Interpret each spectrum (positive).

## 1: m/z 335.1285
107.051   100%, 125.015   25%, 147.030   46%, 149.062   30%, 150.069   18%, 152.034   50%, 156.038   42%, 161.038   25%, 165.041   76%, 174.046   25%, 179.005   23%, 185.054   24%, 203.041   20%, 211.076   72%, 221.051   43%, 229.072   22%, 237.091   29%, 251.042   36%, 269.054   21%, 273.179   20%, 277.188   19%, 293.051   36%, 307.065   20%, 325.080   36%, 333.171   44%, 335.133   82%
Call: Best ion formula, uncertain: C19H20NaO4+. This ion alone may not settle the call. RT 4.2 min.

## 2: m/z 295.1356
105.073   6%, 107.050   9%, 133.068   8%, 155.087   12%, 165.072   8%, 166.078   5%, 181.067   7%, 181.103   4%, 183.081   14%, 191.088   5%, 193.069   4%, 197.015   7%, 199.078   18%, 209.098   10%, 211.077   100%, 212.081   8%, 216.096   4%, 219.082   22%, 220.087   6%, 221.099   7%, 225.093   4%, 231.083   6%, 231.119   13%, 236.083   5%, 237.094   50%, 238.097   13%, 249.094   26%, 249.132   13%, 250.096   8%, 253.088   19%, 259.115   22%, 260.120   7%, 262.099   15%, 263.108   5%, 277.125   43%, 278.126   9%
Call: C19H19O3+; most likely C19H18O3 as [M+H]+. No structure assigned. (p = 0.85). RT 4.2 min.
Peak formulas, by exact mass: 277.125 C19H17O2+ (loss of H2O); 263.108 C18H15O2+ (loss of CH4O); 259.115 C19H15O+ (loss of 2 H2O); 253.088 C16H13O3+ (loss of C3H6); 249.094 C17H13O2+ (loss of C2H6O); 237.094 C16H13O2+ (loss of C3H6O); 231.119 C18H15+ (loss of CH2O2 + H2O); 231.083 C17H11O+ (loss of C2H8O2); 221.099 C16H13O+ (loss of C3H6O2); 219.082 C16H11O+ (loss of C3H8O2); 211.077 C14H11O2+ (loss of C5H8O); 209.098 C15H13O+ (loss of C4H6O2); 191.088 C15H11+; 183.081 C13H11O+; 181.103 C14H13+; 181.067 C13H9O+; 155.087 C12H11+; 107.050 C7H7O+
Ranked candidates for C19H18O3 [M+H]+: 6% Oc1ccc2cc1-c1cc(ccc1O)CC(O)C=CC=CC2; 4% O=C1C=CCCc2ccc(O)c(c2)-c2cc(ccc2O)CC1; 3% O=C1C=CCc2ccc(O)c(c2)-c2cc(ccc2O)CCC1; 87% none of these

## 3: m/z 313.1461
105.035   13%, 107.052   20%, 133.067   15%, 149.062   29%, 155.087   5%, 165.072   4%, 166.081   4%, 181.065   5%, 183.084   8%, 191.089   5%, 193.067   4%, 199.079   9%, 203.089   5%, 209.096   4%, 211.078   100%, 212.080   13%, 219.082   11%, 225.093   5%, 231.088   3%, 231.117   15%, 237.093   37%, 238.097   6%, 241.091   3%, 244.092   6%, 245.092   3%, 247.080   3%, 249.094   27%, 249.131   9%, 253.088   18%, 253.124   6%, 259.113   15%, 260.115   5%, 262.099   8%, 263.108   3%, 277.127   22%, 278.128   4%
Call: C19H21O4+; most likely C19H20O4 as [M+H]+. No structure assigned. (p = 0.80). RT 4.2 min.
Peak formulas, by exact mass: 259.113 C19H15O+ (loss of 3 H2O); 253.124 C17H17O2+ (loss of C2H4O2); 253.088 C16H13O3+ (loss of C3H8O); 249.094 C17H13O2+ (loss of C2H8O2); 237.093 C16H13O2+ (loss of C3H8O2); 231.117 C18H15+ (loss of CH6O4); 225.093 C15H13O2+ (loss of C4H8O2); 219.082 C16H11O+ (loss of C3H10O3); 211.078 C14H11O2+; 209.096 C15H13O+; 181.065 C13H9O+; 165.072 C13H9+; 155.087 C12H11+; 149.062 C9H9O2+; 133.067 C9H9O+; 105.035 C7H5O+

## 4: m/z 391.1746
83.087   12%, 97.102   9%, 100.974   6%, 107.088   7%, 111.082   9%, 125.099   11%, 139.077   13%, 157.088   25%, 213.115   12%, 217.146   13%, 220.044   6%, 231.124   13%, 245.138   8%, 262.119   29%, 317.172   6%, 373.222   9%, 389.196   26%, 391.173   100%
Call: Mass differences fit C2H2O3 to 317.172. Small ions: 111.082 C7H11O+, 97.102 C7H13+, 83.087 C6H11+. No confident formula. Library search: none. RT 4.4 min.

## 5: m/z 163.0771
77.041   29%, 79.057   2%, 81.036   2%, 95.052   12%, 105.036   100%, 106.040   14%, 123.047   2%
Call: Composition C10H11O2+; not identified further. A better scan would help confirm this. Some main peaks are unassigned, so the spectrum may be mixed. RT 4.6 min.

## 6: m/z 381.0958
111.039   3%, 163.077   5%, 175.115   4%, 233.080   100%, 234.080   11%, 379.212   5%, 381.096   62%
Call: Candidate ion formulas, none certain: C13H21N2O9S+, score 0.21. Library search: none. RT 5.0 min.

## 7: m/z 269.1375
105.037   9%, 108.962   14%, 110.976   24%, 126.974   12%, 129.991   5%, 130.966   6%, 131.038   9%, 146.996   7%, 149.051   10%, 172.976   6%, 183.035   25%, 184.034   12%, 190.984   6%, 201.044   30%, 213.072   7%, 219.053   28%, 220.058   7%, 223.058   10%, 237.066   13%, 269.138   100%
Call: Likely calcium adduct ion: CaC8H25N2O5+. (p = 0.55). RT 5.4 min.

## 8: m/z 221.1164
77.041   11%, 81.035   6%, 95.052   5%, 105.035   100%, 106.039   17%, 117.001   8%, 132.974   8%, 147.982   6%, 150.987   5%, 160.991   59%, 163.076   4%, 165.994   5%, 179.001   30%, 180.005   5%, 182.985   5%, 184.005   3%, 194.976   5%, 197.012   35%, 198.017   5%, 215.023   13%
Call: C13H17O3+; most likely C13H16O3 as [M+H]+. No structure assigned. Some main peaks are unassigned, so the spectrum may be mixed. RT 6.8 min.

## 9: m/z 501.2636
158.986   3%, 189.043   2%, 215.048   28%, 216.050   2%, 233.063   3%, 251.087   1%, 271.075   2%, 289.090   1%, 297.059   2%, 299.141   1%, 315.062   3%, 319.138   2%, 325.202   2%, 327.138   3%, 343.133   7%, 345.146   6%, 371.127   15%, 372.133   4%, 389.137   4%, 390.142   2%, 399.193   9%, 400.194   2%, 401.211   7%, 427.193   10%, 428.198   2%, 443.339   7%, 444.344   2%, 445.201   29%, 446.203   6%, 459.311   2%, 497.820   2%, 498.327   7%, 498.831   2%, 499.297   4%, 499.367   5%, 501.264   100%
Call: Mass differences fit C4H8 to 445.201. Candidate ion formulas, none certain: C25H42O8P+, score 0.09. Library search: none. RT 7.4 min.

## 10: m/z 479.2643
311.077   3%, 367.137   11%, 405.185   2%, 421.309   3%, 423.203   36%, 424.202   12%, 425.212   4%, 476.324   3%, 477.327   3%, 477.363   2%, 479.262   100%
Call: C24H40NaO8+; most likely C24H40O8 as [M+Na]+. No structure assigned. A better scan would help confirm this. (p = 0.72). RT 8.2 min.
Peak formulas, by exact mass: 479.262 precursor; 425.212 C20H34NaO8+ (loss of C4H6); 423.203 C20H32NaO8+ (loss of C4H8); 405.185 C20H30NaO7+ (loss of C4H10O); 367.137 C16H24NaO8+; 311.077 C12H16NaO8+
Ranked candidates for C24H40O8 [M+Na]+: 34% CC(C)(C)OC(=O)CCOCCOCCOCCOCCOCCOCc1ccccc1; 66% none of these

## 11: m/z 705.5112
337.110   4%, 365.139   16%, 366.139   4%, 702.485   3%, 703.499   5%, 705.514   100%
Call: Candidate ion formulas, none certain: C45H69O6+, score 0.09. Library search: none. RT 8.6 min.

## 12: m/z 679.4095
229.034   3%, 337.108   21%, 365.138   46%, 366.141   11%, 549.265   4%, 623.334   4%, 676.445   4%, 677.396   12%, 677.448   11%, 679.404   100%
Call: Candidate ion formulas, none certain: C37H59O11+, score 0.16. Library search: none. RT 8.8 min.

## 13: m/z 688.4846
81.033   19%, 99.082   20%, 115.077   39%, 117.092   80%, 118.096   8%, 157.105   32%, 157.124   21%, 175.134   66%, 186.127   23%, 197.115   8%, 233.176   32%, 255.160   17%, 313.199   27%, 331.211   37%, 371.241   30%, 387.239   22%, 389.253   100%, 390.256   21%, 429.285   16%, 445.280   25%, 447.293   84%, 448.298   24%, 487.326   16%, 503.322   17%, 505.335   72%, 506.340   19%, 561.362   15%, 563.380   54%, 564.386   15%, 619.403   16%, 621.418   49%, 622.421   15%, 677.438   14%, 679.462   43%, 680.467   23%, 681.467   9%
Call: Candidate ion formulas, none certain: C40H66NO8+, score 0.09. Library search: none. RT 9.0 min.

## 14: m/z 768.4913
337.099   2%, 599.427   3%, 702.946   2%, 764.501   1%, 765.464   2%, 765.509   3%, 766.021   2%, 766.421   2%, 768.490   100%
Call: Best ion formula, uncertain: C41H70NO12+. RT 9.1 min.

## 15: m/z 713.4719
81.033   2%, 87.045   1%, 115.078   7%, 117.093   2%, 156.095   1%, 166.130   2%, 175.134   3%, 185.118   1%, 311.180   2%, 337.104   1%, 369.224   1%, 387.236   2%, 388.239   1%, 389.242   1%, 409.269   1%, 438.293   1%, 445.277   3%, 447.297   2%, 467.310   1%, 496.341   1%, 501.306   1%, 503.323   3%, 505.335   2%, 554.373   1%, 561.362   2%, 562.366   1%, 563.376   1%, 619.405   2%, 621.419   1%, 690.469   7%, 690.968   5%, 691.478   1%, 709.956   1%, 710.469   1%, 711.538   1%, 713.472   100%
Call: Small ions: 117.093 C6H13O2+, 87.045 C4H7O2+. No confident formula. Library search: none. RT 9.3 min.

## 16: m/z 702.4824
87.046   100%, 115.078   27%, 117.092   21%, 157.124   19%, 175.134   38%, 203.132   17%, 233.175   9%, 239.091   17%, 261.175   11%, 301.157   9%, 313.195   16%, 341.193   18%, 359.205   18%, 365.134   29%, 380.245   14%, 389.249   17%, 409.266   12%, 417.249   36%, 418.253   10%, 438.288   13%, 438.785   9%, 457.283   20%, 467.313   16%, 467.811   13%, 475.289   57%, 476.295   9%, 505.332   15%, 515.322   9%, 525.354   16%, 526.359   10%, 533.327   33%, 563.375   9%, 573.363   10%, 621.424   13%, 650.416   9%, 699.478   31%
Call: Small ions: 157.124 C9H17O2+, 87.046 C4H7O2+. No confident formula. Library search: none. RT 9.3 min.

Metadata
Organism: Homo sapiens
Acquired on: maXis
Study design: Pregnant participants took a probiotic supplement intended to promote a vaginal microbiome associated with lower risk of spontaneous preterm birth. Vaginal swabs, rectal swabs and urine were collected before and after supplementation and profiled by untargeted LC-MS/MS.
Sample metadata: method: C18 RP-UHPLC, positive, Bruker maXis Impact; treatment: before probiotic supplement; clinical group: pregnant; material: rectal swab
Project: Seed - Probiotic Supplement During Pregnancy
